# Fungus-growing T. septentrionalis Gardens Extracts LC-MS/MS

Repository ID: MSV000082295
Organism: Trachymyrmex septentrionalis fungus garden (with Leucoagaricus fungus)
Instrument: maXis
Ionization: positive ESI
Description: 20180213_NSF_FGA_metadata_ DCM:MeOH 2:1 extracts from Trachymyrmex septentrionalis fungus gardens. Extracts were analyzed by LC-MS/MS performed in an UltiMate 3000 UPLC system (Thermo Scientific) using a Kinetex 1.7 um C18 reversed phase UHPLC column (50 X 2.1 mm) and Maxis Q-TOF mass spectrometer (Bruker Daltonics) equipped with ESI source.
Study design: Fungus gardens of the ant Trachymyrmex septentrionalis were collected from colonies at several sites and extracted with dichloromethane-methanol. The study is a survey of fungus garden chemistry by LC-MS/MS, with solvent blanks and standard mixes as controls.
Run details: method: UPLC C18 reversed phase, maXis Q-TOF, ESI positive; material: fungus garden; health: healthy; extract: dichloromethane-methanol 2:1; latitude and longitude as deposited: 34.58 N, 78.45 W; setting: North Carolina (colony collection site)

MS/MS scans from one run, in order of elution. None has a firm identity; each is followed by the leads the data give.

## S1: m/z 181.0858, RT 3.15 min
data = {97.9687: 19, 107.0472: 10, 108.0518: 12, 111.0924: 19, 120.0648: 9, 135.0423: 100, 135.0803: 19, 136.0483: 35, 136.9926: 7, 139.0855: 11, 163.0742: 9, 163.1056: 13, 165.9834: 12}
Likely formula C10H12O3 ([M+H]+, ion C10H13O3+). Some main peaks are unassigned, so the spectrum may be mixed.

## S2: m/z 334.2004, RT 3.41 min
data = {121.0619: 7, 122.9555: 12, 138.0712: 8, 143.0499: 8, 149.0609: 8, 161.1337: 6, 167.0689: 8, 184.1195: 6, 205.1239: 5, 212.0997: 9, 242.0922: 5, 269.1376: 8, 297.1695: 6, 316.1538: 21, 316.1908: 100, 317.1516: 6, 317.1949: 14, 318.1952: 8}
Likely formula C19H27NO4 ([M+H]+, ion C19H28NO4+). Confidence 0.76.
Assigned peaks: 143.0499: C10H7O+ (C9H21NO3 lost) | 149.0609: C9H9O2+ (C10H19NO2 lost) | 161.1337: C12H17+ (C7H11NO4 lost) | 205.1239: C13H17O2+ (C6H11NO2 lost) | 316.1908: C19H26NO3+ (H2O lost)
Structure candidates for C19H27NO4 [M+H]+, most likely first: Drotebanol, COc1ccc2c(c1OC)C13CCN(C)C(C2)C1(O)CCC(O)C3, p=32% | not listed, p=68%

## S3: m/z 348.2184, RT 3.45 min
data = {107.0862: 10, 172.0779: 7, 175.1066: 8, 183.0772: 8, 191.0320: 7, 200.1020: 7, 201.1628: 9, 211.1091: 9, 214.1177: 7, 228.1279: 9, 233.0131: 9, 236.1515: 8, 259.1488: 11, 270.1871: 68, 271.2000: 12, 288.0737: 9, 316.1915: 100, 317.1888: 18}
Tentative composition C20H30NO4+. Confidence 0.60.
Assigned peaks: 107.0862: C8H11+ | 201.1628: C15H21+ (C5H9NO4 lost) | 259.1488: C20H19+ (H11NO4 lost) | 270.1871: C18H24NO+ (C2H6O3 lost) | 316.1915: C19H26NO3+ (CH4O lost)

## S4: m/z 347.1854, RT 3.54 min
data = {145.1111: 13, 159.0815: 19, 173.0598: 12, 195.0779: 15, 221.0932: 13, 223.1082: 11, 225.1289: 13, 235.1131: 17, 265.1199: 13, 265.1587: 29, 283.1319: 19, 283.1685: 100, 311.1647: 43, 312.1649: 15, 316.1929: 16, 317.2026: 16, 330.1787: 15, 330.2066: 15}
Likely formula C20H26O5 ([M+H]+, ion C20H27O5+). Confidence 0.81.
Assigned peaks: 159.0815: C11H11O+ (C9H16O4 lost) | 173.0598: C11H9O2+ (C9H18O3 lost) | 225.1289: C16H17O+ (C4H10O4 lost) | 235.1131: C17H15O+ (C3H12O4 lost) | 265.1587: C19H21O+ (CH6O4 lost) | 283.1319: C18H19O3+ (C2H8O2 lost) | 283.1685: C19H23O2+ (CH2O2 + H2O lost) | 311.1647: C20H23O3+ (2 H2O lost)

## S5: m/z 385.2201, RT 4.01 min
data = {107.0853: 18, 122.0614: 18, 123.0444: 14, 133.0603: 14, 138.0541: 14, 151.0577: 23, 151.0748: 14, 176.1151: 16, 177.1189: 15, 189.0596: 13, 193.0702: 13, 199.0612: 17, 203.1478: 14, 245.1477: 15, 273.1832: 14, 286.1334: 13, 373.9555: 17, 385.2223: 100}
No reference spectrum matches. Formula: undetermined. Fragments with one fitting formula: 122.0614 C7H8NO+, 107.0853 C8H11+.

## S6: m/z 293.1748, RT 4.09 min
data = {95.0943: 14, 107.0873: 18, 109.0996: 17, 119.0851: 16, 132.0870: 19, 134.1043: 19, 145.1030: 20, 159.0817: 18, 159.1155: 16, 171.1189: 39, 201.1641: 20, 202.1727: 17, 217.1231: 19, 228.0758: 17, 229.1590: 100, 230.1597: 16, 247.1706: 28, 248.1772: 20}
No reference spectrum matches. Formula: undetermined. Precursor loses CH2O2 to 247.1706, CH2O2 + H2O to 229.1590.

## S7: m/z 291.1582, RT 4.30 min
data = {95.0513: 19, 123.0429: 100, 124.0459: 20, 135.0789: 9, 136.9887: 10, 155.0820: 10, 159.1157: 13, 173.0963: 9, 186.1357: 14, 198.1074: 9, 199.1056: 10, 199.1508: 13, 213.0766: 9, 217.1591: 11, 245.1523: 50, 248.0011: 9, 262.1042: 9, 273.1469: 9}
Likely formula C17H22O4 ([M+H]+, ion C17H23O4+). Confidence 0.70.
Assigned peaks: 123.0429: C7H7O2+ (C10H16O2 lost) | 159.1157: C12H15+ (C5H8O4 lost) | 173.0963: C12H13O+ (C5H10O3 lost) | 217.1591: C15H21O+ (C2H2O3 lost) | 245.1523: C16H21O2+ (CH2O2 lost) | 273.1469: C17H21O3+ (H2O lost)

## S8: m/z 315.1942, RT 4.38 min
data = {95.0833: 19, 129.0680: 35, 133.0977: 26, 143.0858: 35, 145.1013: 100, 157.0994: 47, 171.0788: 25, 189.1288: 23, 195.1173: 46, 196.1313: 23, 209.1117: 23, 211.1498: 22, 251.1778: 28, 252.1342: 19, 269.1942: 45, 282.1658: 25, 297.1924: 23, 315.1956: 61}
The ion is C20H27O3+. Some main peaks are unassigned, so the spectrum may be mixed.

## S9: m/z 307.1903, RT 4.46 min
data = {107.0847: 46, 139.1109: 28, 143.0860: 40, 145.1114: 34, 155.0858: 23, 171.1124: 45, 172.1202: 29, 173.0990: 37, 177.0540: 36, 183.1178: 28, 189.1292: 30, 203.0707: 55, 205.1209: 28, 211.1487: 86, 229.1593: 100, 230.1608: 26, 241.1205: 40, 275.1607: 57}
The ion is C18H27O4+. Some main peaks are unassigned, so the spectrum may be mixed.

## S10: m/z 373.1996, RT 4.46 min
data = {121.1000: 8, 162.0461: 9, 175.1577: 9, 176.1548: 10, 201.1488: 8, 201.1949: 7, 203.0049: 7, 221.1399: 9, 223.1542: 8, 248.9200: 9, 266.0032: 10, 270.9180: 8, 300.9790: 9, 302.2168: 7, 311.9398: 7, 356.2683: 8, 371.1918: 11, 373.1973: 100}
Tentative composition C20H30NaO5+. Another ion of the same compound would help confirm this.

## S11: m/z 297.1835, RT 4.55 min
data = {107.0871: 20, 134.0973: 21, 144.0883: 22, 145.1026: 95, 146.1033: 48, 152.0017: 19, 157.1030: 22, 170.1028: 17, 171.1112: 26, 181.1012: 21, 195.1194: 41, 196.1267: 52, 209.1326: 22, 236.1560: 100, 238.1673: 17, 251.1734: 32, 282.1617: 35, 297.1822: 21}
The ion is C20H25O2+. This scan alone may not settle the call. Some main peaks are unassigned, so the spectrum may be mixed.

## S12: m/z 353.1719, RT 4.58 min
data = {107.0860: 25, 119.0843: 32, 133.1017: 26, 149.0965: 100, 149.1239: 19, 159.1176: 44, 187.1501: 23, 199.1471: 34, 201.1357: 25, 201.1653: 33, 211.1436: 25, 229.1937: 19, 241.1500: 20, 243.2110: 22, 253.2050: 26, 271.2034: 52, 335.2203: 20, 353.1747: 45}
Tentative composition C20H26NaO4+. This scan alone may not settle the call.

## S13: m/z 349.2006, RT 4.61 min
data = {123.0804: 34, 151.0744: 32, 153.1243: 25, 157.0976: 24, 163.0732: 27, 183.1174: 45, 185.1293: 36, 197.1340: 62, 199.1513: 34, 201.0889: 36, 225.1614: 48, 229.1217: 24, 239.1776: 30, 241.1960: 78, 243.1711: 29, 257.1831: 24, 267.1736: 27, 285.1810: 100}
Likely formula C20H28O5 ([M+H]+, ion C20H29O5+). Some main peaks are unassigned, so the spectrum may be mixed.

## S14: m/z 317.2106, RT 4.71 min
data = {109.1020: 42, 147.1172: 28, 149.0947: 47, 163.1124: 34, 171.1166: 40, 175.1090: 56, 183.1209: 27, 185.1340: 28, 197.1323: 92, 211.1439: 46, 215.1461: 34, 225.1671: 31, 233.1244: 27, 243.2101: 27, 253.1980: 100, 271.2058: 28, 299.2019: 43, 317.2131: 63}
Likely formula C20H28O3 ([M+H]+, ion C20H29O3+). Some main peaks are unassigned, so the spectrum may be mixed.

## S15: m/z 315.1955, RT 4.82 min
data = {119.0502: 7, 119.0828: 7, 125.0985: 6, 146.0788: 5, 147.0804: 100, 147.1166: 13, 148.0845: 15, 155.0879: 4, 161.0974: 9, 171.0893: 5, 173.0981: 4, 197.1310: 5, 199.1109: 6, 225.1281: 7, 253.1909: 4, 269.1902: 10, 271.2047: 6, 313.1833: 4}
Likely formula C20H26O3 ([M+H]+, ion C20H27O3+). Confidence 0.84.
Assigned peaks: 119.0502: C8H7O+ (C12H20O2 lost) | 147.0804: C10H11O+ (C10H16O2 lost) | 147.1166: C11H15+ (C9H12O3 lost) | 161.0974: C11H13O+ (C9H14O2 lost) | 199.1109: C14H15O+ (C6H12O2 lost) | 225.1281: C16H17O+ (C4H10O2 lost) | 269.1902: C19H25O+ (CH2O2 lost) | 271.2047: C19H27O+ (CO2 lost)

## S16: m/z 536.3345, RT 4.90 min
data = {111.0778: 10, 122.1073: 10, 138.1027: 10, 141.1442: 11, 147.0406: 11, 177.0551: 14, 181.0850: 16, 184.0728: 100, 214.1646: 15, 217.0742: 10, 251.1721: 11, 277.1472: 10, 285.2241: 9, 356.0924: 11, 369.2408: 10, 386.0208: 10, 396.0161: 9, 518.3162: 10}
Tentative composition C26H51NO8P+. Confidence 0.63.
Assigned peaks: 177.0551: C10H9O3+ | 181.0850: C10H13O3+ | 184.0728: C5H15NO4P+ | 217.0742: C12H11NO3+•

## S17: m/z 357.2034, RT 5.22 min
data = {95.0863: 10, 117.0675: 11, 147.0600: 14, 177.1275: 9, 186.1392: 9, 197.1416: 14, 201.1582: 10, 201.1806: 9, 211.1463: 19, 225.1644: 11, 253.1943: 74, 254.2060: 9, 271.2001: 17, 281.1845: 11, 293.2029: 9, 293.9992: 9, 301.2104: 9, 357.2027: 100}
Likely formula C20H30O4 ([M+Na]+, ion C20H30NaO4+). Another ion of the same compound would help confirm this. Confidence 0.74.
Assigned peaks: 95.0863: C7H11+ | 177.1275: C12H17O+ (C8H13NaO3 lost) | 225.1644: C17H21+ (C3H9NaO4 lost) | 357.2027: precursor

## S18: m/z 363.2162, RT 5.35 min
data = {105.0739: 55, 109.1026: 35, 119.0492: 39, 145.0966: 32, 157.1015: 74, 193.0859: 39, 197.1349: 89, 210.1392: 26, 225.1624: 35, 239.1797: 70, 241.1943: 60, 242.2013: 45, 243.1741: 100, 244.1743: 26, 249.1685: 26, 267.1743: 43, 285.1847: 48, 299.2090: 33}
Likely formula C21H30O5 ([M+H]+, ion C21H31O5+).

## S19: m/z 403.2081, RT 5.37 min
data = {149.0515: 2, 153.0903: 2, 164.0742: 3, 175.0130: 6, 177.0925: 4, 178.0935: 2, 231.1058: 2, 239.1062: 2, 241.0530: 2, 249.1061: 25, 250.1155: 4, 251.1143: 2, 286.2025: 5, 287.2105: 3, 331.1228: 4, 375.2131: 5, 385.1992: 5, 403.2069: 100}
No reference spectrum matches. Formula: undetermined. Precursor loses H2O to 385.1992, CO to 375.2131.

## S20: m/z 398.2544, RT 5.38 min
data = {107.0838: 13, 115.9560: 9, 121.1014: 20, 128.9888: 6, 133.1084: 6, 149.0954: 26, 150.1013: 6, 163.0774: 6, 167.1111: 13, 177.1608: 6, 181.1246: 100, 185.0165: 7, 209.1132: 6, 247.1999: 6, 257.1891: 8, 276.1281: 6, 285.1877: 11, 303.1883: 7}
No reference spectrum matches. Formula: undetermined. Fragments with one fitting formula: 121.1014 C9H13+.

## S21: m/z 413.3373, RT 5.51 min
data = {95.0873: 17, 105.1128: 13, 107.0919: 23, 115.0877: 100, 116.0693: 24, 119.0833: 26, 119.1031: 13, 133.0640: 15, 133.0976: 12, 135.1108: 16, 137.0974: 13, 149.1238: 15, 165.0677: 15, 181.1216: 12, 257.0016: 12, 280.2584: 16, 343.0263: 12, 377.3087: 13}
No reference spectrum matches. Formula: undetermined. Fragments with one fitting formula: 137.0974 C9H13O+, 115.0877 C5H11N2O+, 105.1128 C3H13N4+.

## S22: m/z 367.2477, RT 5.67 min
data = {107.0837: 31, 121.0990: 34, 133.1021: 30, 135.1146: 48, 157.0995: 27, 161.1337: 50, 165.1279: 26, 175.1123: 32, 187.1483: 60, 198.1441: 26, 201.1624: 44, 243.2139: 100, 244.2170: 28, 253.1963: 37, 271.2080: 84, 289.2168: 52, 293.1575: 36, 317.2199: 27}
Likely formula C21H34O5 ([M+H]+, ion C21H35O5+). Some main peaks are unassigned, so the spectrum may be mixed.

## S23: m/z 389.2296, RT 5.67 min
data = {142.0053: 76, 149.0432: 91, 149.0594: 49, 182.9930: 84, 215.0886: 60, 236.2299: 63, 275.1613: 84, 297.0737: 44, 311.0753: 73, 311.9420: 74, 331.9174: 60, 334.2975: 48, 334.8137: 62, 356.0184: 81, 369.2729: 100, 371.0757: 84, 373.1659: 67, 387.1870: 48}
Tentative composition C21H34NaO5+. Another ion of the same compound would help confirm this.

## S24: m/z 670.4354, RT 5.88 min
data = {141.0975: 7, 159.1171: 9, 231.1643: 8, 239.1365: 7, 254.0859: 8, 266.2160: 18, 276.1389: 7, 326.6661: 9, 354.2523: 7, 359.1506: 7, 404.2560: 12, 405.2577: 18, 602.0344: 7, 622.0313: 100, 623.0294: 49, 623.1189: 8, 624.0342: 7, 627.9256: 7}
Tentative composition C33H60N5O9+. This scan alone may not settle the call. Some main peaks are unassigned, so the spectrum may be mixed.

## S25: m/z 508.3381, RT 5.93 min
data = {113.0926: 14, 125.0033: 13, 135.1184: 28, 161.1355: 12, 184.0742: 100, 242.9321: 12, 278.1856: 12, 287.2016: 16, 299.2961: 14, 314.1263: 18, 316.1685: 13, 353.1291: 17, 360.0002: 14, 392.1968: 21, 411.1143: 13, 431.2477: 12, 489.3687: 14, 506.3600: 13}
Tentative composition C25H51NO7P+.
